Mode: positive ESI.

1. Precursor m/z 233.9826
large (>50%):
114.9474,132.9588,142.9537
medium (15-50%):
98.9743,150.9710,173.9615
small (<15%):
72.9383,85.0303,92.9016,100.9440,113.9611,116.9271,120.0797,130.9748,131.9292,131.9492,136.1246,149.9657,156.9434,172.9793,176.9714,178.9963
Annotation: Likely inorganic or metal-containing ion. Elutes at 925 s.

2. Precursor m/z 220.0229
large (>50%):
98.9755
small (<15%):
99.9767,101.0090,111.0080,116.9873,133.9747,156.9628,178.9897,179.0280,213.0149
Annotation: Likely inorganic or metal-containing ion. This scan alone may not settle the call. Elutes at 939 s.

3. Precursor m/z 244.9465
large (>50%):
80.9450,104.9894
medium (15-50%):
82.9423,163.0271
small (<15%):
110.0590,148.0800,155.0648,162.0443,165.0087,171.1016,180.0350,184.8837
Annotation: Likely inorganic or metal-containing ion. Elutes at 759 s.

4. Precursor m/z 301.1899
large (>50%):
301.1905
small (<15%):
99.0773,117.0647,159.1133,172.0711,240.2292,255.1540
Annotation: Ion formula probably C18H25N2O2+. Elutes at 751 s.

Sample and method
Organism or sample type: Pseudomonas aeruginosa
Acquired on: impact
Study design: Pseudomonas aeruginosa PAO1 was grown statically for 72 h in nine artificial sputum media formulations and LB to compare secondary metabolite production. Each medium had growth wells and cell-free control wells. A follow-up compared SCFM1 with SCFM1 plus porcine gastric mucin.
Strain: PAO1
Setting: static 24-well plate, 37 C
Porcine gastric mucin % w/v: 1
Medium: ASMDM artificial sputum medium
Time: 72 h
Study: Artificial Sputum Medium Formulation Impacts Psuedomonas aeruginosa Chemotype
Tags: artificial sputum medium, ASM, Biofilm
